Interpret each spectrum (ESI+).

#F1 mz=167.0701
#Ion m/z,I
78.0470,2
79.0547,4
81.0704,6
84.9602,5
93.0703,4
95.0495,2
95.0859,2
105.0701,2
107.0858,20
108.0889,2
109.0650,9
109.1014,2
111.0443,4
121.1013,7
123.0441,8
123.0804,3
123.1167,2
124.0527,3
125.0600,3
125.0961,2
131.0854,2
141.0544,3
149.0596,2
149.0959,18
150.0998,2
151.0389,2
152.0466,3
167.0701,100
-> Precursor loses H2O to 149.0596, C2H2O to 125.0600, C2H2O3 to 93.0703, C3H2O3 to 81.0704. Likely formula C9H10O3 ([M+H]+, ion C9H11O3+). Estimated probability 0.83. tR 142 s.

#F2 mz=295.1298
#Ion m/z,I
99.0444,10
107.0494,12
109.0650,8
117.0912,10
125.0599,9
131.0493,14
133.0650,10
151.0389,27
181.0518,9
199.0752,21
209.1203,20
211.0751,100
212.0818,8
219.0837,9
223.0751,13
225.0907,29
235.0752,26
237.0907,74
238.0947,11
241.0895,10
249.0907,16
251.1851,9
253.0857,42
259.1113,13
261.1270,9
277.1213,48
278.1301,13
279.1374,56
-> By mass alone: 117.0912 C6H13O2+, 107.0494 C7H7O+, 99.0444 C5H7O2+. tR 145 s.

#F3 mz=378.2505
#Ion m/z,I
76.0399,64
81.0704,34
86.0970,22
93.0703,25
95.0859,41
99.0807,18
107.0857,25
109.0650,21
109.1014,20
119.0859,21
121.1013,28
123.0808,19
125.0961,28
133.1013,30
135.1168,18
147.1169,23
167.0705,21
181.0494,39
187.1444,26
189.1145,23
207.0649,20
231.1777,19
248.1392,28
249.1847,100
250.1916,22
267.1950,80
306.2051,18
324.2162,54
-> Fragment formulas: 267.1950 C16H27O3+, 249.1847 C16H25O2+, 76.0399 C2H6NO2+. Likely formula C18H35NO7 ([M+H]+, ion C18H36NO7+). Estimated probability 0.84. tR 145 s.

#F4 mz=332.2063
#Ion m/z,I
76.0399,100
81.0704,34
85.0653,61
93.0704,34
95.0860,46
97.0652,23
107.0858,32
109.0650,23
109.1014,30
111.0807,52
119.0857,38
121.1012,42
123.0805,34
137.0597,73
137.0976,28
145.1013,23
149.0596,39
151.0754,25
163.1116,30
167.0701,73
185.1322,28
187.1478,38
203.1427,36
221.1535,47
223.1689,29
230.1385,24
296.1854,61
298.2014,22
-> Precursor loses 2 H2O to 296.1854. Best ion formula, uncertain: C16H30NO6+. Estimated probability 0.59. tR 147 s.

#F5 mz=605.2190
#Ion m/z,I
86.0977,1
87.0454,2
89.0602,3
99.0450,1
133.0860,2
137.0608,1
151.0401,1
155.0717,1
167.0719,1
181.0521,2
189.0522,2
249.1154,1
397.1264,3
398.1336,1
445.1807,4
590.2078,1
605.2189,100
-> By mass alone: 133.0860 C6H13O3+, 89.0602 C4H9O2+. Possible markers: 133.0860 (polyethylene glycol unit), 89.0602 (polyethylene glycol unit). tR 143 s.

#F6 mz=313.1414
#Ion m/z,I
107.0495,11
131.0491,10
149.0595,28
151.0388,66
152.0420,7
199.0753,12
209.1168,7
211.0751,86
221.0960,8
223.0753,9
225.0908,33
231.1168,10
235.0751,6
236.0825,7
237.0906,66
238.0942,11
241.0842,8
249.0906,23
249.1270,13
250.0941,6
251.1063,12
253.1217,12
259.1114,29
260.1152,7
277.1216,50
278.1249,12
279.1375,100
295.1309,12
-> Likely metal adduct ion. Estimated probability 0.61. tR 141 s.

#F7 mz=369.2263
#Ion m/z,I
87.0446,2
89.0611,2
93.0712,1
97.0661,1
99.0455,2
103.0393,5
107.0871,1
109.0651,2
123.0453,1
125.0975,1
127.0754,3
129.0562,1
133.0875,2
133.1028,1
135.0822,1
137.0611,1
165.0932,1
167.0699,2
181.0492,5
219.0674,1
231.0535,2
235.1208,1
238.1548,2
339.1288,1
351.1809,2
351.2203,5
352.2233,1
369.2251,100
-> Best ion formula, uncertain: C18H34NaO6+. This scan alone may not settle the call. tR 139 s.

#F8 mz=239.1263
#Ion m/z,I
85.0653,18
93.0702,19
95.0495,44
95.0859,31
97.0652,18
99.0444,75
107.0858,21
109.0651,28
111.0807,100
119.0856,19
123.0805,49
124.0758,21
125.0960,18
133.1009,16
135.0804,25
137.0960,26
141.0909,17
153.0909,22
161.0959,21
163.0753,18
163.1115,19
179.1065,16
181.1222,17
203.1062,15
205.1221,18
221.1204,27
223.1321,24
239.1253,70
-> Precursor loses 2 H2O to 203.1062, C2H4O2 to 179.1065. By mass alone: 111.0807 C7H11O+, 99.0444 C5H7O2+, 95.0495 C6H7O+. Ranked ion formulas (unconfirmed): C13H19O4+ (91% of fragment height). tR 136 s.

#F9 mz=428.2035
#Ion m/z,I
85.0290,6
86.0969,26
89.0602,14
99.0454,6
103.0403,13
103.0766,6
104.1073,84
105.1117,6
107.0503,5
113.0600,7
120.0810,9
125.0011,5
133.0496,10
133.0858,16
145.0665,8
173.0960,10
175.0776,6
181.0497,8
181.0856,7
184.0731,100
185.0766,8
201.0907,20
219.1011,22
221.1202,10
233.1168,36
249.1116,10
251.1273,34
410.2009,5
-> Probably LPC 9:1;O2, C17H34NO9P, as [M+H]+. This scan alone may not settle the call. Estimated probability 0.81. tR 138 s.

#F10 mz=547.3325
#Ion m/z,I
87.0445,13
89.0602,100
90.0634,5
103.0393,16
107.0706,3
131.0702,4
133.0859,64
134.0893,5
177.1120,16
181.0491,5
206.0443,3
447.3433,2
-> Main product ions: 177.1120 C8H17O4+, 133.0859 C6H13O3+, 103.0393 C4H7O3+, 89.0602 C4H9O2+. Likely dodecaethylene glycol, OCCOCCOCCOCCOCCOCCOCCOCCOCCOCCOCCOCCO (C24H50O13, [M+H]+). Class: Organooxygen compounds. Estimated probability 0.82. tR 146 s.
Chance of each structure for C24H50O13 [M+H]+: 0.82 dodecaethylene glycol, OCCOCCOCCOCCOCCOCCOCCOCCOCCOCCOCCOCCO; 0.18 not listed

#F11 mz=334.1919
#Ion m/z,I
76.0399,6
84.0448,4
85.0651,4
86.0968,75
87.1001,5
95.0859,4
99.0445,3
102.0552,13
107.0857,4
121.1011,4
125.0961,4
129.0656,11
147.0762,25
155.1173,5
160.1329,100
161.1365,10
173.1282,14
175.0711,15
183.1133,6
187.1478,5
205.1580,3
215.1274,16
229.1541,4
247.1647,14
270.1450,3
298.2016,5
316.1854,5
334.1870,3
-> By mass alone: 102.0552 C4H8NO2+, 86.0968 C5H12N+. Possible markers: 86.0968 (leucine or isoleucine immonium). Ranked ion formulas (unconfirmed): C19H29NO2P+ (43% of fragment height). Top candidate: [M+H]+ of C19H28NO2P. tR 133 s.

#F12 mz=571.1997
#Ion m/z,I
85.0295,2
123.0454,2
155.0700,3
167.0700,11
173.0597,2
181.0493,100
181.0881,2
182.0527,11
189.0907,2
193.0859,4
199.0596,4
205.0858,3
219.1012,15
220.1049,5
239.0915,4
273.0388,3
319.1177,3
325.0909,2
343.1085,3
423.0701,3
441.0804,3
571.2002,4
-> Likely formula C26H34O14 ([M+H]+, ion C26H35O14+). Estimated probability 0.87. tR 134 s.

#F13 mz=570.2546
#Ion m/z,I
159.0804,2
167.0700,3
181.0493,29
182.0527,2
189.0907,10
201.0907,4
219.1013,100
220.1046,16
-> Fragment formulas: 219.1013 C13H15O3+, 189.0907 C12H13O2+, 181.0493 C9H9O4+. Tentatively 5'-Methoxyisolariciresinol 3alpha-O-beta-glucopyranoside, COc1cc2c(cc1O)C(c1cc(OC)c(O)c(OC)c1)C(COC1OC(CO)C(O)C(O)C1O)C(CO)C2 or a related isomer (C27H36O12, [M+NH4]+). Estimated probability 0.53. tR 139 s.
Chance of each structure for C27H36O12 [M+NH4]+: 0.18 5'-Methoxyisolariciresinol 3alpha-O-beta-glucopyranoside, COc1cc2c(cc1O)C(c1cc(OC)c(O)c(OC)c1)C(COC1OC(CO)C(O)C(O)C1O)C(CO)C2; 0.13 Lyoniside, COc1cc(C2c3c(cc(OC)c(O)c3OC)CC(CO)C2COC2OCC(O)C(O)C2O)cc(OC)c1O; 0.69 not listed

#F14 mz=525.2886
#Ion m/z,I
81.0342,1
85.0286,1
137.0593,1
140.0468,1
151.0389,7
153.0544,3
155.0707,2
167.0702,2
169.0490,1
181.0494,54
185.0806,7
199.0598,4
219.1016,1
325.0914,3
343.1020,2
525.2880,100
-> Tentatively undecaethylene glycol, OCCOCCOCCOCCOCCOCCOCCOCCOCCOCCOCCO (C22H46O12, [M+Na]+). This ion alone may not settle the call. Estimated probability 0.64. tR 144 s.

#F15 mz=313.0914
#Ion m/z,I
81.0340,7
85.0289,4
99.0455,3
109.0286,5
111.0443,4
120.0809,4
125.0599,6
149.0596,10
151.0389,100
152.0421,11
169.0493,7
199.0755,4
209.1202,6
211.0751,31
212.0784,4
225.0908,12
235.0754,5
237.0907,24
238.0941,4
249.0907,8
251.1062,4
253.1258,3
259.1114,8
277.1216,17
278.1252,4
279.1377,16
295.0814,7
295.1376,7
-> Precursor loses C6H10O5 to 151.0389. Assigned ions: 295.0814 C14H15O7+, 169.0493 C8H9O4+, 151.0389 C8H7O3+, 149.0596 C9H9O2+, 125.0599 C7H9O2+, 81.0340 C5H5O+. Best ion formula, uncertain: C14H17O8+. Estimated probability 0.88. tR 144 s.

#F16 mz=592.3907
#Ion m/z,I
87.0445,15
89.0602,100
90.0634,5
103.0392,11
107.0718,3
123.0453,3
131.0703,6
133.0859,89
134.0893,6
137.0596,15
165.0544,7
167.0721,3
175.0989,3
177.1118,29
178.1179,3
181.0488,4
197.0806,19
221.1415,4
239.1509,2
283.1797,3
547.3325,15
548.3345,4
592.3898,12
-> Precursor loses C2H7N to 547.3325. Likely formula C26H54O13 ([M+NH4]+, ion C26H58NO13+). Estimated probability 0.76. tR 146 s.
Chance of each structure for C26H54O13 [M+NH4]+: 0.43 CCOCCOCCOCCOCCOCCOCCOCCOCCOCCOCCOCCOCCO; 0.05 OCCOCCOCCOCCOCCOCCCCOCCOCCOCCOCCOCCOCCO; 0.52 not listed

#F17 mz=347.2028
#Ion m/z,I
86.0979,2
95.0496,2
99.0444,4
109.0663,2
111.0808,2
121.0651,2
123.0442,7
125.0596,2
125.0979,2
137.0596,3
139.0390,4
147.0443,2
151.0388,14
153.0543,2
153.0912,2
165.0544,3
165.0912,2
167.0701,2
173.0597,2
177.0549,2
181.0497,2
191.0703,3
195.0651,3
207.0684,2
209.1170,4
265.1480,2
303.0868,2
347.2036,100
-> By mass alone: 139.0390 C7H7O3+, 123.0442 C7H7O2+, 99.0444 C5H7O2+. tR 145 s.

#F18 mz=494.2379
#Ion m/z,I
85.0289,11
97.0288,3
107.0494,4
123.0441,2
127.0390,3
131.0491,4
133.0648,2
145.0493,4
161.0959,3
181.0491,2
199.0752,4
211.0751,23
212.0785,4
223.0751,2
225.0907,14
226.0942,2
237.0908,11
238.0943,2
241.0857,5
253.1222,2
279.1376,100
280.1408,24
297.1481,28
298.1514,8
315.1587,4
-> Peaks explained: 297.1481 C19H21O3+, 225.0907 C15H13O2+, 211.0751 C14H11O2+, 85.0289 C4H5O2+. Likely formula C25H32O9 ([M+NH4]+, ion C25H36NO9+). tR 142 s.

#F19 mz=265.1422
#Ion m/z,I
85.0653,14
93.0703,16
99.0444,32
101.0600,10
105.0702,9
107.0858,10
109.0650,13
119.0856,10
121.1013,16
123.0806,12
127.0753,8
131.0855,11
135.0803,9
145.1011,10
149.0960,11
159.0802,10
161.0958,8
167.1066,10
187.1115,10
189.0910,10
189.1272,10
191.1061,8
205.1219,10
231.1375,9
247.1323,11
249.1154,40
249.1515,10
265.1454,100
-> Precursor loses H2O to 247.1323, C2H4O2 to 205.1219, C6H10O4 to 119.0856. By mass alone: 121.1013 C9H13+, 99.0444 C5H7O2+, 93.0703 C7H9+. tR 146 s.

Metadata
Listed for the study as a whole: Homo sapiens, environmental samples
Mass spectrometer: Orbitrap (Q-Exactive)
Study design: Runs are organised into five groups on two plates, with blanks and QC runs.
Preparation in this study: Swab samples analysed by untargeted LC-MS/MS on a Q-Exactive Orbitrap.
Sample: material: swab
